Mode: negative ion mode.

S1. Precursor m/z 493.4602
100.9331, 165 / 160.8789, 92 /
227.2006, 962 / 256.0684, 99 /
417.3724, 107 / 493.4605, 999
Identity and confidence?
Tentative composition C32H61O3-. The spectrum may be mixed. Elutes at 6.2 min. Energy setting: 35.
Peak assignments: 493.4605 = C32H61O3- (precursor); 227.2006 = C14H27O2-

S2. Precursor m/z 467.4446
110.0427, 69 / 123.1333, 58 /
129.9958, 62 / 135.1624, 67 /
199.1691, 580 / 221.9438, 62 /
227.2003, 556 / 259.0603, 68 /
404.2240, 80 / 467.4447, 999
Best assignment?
Ion C30H59O3-, likely [M-H]- of C30H60O3; structure open. Likely class: Fatty Acyls. This scan alone may not settle the call. Elutes at 6.2 min. Energy setting: 35.
Peak assignments: 467.4447 = C30H59O3- (precursor); 227.2003 = C14H27O2-; 199.1691 = C12H23O2-

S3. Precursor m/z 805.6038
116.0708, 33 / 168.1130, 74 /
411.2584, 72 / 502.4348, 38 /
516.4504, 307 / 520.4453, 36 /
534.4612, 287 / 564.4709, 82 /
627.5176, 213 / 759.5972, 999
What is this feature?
Tentative composition C45H81N4O8-. Elutes at 6.2 min. Energy setting: 35.
Peak assignments: 759.5972 = C44H79N4O6- (CH2O2 lost); 516.4504 = C32H58N3O2-; 411.2584 = C20H35N4O5-; 168.1130 = C8H14N3O-

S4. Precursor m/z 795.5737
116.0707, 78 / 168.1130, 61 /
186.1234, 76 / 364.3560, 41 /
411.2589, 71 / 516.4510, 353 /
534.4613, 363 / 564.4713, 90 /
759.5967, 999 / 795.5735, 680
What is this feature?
Mass differences fit HCl to 759.5967. Elutes at 6.2 min. Energy setting: 35.

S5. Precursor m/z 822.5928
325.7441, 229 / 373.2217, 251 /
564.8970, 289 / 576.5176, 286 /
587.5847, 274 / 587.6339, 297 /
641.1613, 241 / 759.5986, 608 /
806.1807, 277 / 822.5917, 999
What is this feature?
Tentative composition C43H84NO13-. This ion alone may not settle the call. Elutes at 6.2 min. Energy setting: 35.

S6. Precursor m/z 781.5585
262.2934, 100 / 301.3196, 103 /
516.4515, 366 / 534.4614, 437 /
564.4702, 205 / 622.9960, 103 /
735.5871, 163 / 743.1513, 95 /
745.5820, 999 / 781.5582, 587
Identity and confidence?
Mass differences fit HCl to 745.5820. Elutes at 6.2 min. Energy setting: 35.

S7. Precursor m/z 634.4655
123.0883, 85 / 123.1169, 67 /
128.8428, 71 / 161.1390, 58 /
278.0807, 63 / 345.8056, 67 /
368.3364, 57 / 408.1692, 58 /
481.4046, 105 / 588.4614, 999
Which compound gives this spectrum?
Ion formula C37H64NO7-; adduct and structure open. This scan alone may not settle the call. Elutes at 6.2 min. Energy setting: 35.
Peak assignments: 588.4614 = C36H62NO5- (CH2O2 lost); 481.4046 = C33H53O2-; 123.1169 = C9H15-

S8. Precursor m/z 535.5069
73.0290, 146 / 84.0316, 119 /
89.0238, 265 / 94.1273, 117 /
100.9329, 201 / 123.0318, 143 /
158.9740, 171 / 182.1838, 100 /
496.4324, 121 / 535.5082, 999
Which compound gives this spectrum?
Tentative composition C35H67O3-. This ion alone may not settle the call. Elutes at 6.2 min. Energy setting: 35.

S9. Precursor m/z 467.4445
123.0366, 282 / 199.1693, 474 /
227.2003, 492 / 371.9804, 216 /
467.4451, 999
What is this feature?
Ion C30H59O3-, likely [M-H]- of C30H60O3; structure open. Likely class: Fatty Acyls. This scan alone may not settle the call. Elutes at 6.2 min. Energy setting: 35.
Peak assignments: 467.4451 = C30H59O3- (precursor); 227.2003 = C14H27O2-; 199.1693 = C12H23O2-

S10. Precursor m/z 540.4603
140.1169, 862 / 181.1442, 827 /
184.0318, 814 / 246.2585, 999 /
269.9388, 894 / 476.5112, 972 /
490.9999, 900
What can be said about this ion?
Ion formula C32H62NO5-; adduct and structure open. This scan alone may not settle the call. Some main peaks are unassigned, so the spectrum may be mixed. Elutes at 6.3 min. Energy setting: 35.

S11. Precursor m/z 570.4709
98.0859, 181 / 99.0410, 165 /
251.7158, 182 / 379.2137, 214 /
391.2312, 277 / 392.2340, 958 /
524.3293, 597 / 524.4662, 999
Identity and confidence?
Tentative composition C33H64NO6-. Some main peaks are unassigned, so the spectrum may be mixed. The spectrum may be mixed. Elutes at 6.3 min. Energy setting: 35.

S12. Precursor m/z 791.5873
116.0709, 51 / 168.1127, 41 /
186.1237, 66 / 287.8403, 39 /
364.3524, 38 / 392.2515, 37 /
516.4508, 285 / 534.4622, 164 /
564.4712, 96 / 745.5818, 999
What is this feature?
Mass differences fit CH2O2 to 745.5818. Elutes at 6.3 min. Energy setting: 35.

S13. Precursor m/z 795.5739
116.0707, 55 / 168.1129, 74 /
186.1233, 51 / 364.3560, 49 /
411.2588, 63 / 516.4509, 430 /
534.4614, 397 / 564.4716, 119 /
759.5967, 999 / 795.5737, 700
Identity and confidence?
Mass differences fit HCl to 759.5967. Elutes at 6.3 min. Energy setting: 35.

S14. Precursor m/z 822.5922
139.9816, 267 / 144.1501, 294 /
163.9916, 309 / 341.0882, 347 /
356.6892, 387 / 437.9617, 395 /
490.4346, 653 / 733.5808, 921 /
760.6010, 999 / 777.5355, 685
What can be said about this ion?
Tentative composition C43H84NO13-. This ion alone may not settle the call. Elutes at 6.3 min. Energy setting: 35.
Peak assignments: 777.5355 = C41H77O13- (C2H7N lost); 733.5808 = C41H81O10- (C2H3NO3 lost); 341.0882 = C15H17O9-; 139.9816 = CH2NO7-

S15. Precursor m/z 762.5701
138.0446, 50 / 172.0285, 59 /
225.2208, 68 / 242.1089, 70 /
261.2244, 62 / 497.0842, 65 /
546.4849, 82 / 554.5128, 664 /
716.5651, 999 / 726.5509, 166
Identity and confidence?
Mass differences fit 2 H2O to 726.5509, CH2O2 to 716.5651. Elutes at 6.3 min. Energy setting: 35.

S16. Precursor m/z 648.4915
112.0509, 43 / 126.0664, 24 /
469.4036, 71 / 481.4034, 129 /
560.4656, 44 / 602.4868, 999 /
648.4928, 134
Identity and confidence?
Ion formula C37H66N3O6-; adduct and structure open. Likely class: Prenol lipids. This scan alone may not settle the call. Elutes at 6.3 min. Energy setting: 35.
Peak assignments: 648.4928 = C37H66N3O6- (precursor); 602.4868 = C36H64N3O4- (CH2O2 lost); 112.0509 = C4H6N3O-

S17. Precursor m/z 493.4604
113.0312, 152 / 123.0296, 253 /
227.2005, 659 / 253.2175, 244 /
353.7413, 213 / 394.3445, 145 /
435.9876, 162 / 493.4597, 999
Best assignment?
Ion C32H61O3-, likely [M-H]- of C32H62O3; structure open. This scan alone may not settle the call. The spectrum may be mixed. Elutes at 6.3 min. Energy setting: 35.
Peak assignments: 493.4597 = C32H61O3- (precursor); 253.2175 = C16H29O2-; 227.2005 = C14H27O2-
Ranked candidates for C32H62O3 [M-H]-: 14-hydroxytetradecyl (Z)-octadec-9-enoate, CCCCCCCCC=CCCCCCCCC(=O)OCCCCCCCCCCCCCCO: 19%; not listed: 81%

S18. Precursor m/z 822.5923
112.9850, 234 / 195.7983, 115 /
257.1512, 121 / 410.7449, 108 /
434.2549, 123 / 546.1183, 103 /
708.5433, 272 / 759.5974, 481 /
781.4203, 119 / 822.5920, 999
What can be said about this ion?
Tentative composition C43H84NO13-. This ion alone may not settle the call. Elutes at 6.3 min. Energy setting: 35.

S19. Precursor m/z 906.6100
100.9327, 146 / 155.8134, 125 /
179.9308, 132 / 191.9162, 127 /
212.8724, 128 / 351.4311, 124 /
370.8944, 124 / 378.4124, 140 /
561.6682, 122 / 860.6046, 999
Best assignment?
Tentative composition C47H88NO15-. This scan alone may not settle the call. Elutes at 6.3 min. Energy setting: 35.
Peak assignments: 860.6046 = C46H86NO13- (CH2O2 lost); 378.4124 = C26H52N-

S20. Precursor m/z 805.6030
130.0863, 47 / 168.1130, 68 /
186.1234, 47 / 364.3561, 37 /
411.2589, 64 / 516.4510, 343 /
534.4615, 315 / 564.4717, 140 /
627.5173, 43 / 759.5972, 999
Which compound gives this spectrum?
Tentative composition C45H81N4O8-. Elutes at 6.4 min. Energy setting: 35.
Peak assignments: 759.5972 = C44H79N4O6- (CH2O2 lost); 516.4510 = C32H58N3O2-; 411.2589 = C20H35N4O5-; 186.1234 = C8H16N3O2-; 168.1130 = C8H14N3O-; 130.0863 = C6H12NO2-

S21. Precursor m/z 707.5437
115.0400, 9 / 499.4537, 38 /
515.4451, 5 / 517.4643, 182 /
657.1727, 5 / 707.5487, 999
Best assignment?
Tentative composition C42H75O8-. Elutes at 6.4 min. Energy setting: 35.
Peak assignments: 707.5487 = C42H75O8- (precursor); 517.4643 = C34H61O3-; 499.4537 = C34H59O2-; 115.0400 = C5H7O3-

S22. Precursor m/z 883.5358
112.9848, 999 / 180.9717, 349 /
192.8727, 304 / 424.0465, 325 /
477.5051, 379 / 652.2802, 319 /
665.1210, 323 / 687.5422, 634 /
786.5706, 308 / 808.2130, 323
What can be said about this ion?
Tentative composition C47H80O13P-. This scan alone may not settle the call. Some main peaks are unassigned, so the spectrum may be mixed. Elutes at 6.4 min. Energy setting: 35.

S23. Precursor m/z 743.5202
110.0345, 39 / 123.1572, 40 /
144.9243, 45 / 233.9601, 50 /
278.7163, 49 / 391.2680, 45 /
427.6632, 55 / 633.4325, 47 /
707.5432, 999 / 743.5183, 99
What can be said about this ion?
Tentative composition C42H76ClO8-. Elutes at 6.4 min. Energy setting: 35.
Peak assignments: 743.5183 = C42H76ClO8- (precursor); 707.5432 = C42H75O8- (HCl lost); 391.2680 = C20H39O7-

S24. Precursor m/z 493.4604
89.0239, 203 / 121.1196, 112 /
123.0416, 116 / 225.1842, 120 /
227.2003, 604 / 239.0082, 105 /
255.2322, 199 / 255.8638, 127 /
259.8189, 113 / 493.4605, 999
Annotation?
Ion C32H61O3-, likely [M-H]- of C32H62O3; structure open. This scan alone may not settle the call. The spectrum may be mixed. Elutes at 6.4 min. Energy setting: 35.
Peak assignments: 493.4605 = C32H61O3- (precursor); 255.2322 = C16H31O2-; 227.2003 = C14H27O2-; 225.1842 = C14H25O2-; 89.0239 = C3H5O3-
Ranked candidates for C32H62O3 [M-H]-: 14-hydroxytetradecyl (Z)-octadec-9-enoate, CCCCCCCCC=CCCCCCCCC(=O)OCCCCCCCCCCCCCCO: 19%; not listed: 81%

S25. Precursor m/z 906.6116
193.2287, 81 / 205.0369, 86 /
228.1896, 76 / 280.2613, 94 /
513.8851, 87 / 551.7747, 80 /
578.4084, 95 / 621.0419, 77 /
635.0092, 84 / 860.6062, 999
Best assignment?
Tentative composition C47H88NO15-. This scan alone may not settle the call. Elutes at 6.4 min. Energy setting: 35.
Peak assignments: 860.6062 = C46H86NO13- (CH2O2 lost); 280.2613 = C18H34NO-

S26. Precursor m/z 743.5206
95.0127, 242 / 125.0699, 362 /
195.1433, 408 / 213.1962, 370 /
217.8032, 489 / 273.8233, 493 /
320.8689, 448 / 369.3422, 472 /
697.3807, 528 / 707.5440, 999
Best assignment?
Ion formula C42H76ClO8-; adduct and structure open. This ion alone may not settle the call. Some main peaks are unassigned, so the spectrum may be mixed. Elutes at 6.4 min. Energy setting: 35.

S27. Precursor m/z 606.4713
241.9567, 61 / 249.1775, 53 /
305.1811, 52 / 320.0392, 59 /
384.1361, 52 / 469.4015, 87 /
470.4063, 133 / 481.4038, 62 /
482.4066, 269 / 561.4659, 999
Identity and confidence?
Ion formula C36H64NO6-; adduct and structure open. This scan alone may not settle the call. Some main peaks are unassigned, so the spectrum may be mixed. Elutes at 6.5 min. Energy setting: 35.

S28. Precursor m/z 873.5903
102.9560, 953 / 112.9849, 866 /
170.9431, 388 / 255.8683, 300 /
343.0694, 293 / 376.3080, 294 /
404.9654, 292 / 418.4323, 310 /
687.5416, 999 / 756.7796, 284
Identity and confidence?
Unassigned. The spectrum may be mixed. Elutes at 6.5 min. Energy setting: 35.

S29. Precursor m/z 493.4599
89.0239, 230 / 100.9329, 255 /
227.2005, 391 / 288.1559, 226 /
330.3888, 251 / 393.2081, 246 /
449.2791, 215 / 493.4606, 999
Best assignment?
Tentative composition C32H61O3-. This scan alone may not settle the call. The spectrum may be mixed. Elutes at 6.5 min. Energy setting: 35.

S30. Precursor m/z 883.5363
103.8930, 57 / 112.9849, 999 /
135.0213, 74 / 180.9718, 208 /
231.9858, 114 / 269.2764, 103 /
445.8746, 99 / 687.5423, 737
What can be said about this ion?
Tentative composition C47H80O13P-. This scan alone may not settle the call. Some main peaks are unassigned, so the spectrum may be mixed. Elutes at 6.5 min. Energy setting: 35.

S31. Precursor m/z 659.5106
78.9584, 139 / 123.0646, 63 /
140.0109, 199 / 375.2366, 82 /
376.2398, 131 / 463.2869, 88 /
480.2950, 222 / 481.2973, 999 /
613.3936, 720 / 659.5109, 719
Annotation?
Tentative composition C36H72N2O6P-. Some main peaks are unassigned, so the spectrum may be mixed. The spectrum may be mixed. Elutes at 6.5 min. Energy setting: 35.

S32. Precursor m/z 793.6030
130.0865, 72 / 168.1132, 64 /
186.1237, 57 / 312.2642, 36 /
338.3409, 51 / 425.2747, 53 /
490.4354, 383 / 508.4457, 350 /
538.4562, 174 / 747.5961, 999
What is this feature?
Tentative composition C42H86N2O9P-. This scan alone may not settle the call. Elutes at 6.5 min. Energy setting: 35.
Peak assignments: 747.5961 = C41H84N2O7P- (CH2O2 lost); 538.4562 = C29H65NO5P-; 508.4457 = C28H63NO4P-; 490.4354 = C28H61NO3P-; 338.3409 = C22H44NO-; 130.0865 = C6H12NO2-

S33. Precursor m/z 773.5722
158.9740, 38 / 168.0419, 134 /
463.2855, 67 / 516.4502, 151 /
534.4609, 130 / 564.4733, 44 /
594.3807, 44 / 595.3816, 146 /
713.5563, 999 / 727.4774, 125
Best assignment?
Ion C42H82N2O8P-, likely [M+HCOO]- of C41H81N2O6P; structure open. Likely class: Sphingolipids. This scan alone may not settle the call. The spectrum may be mixed. Elutes at 6.5 min. Energy setting: 35.
Peak assignments: 713.5563 = C40H78N2O6P- (C2H4O2 lost); 564.4733 = C31H67NO5P-; 534.4609 = C30H65NO4P-; 516.4502 = C30H63NO3P-; 463.2855 = C23H44O7P-; 168.0419 = C4H11NO4P-

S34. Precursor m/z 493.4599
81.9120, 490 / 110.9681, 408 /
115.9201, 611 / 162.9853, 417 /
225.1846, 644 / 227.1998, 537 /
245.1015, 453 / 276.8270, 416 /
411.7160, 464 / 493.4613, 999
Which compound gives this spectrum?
Tentative composition C32H61O3-. This scan alone may not settle the call. Some main peaks are unassigned, so the spectrum may be mixed. Elutes at 6.5 min. Energy setting: 35.

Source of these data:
Source: Homo sapiens
Acquired on: Obitrap ID-X Tribrid
Study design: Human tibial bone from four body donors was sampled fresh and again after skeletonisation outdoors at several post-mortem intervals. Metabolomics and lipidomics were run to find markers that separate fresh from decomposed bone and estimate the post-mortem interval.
Sample metadata: material: tibial bone; method: HILIC, negative ESI, metabolomics; decomposition stage: Skeletonised; clinical group: deceased body donor; time: 834 days post-mortem
Dataset: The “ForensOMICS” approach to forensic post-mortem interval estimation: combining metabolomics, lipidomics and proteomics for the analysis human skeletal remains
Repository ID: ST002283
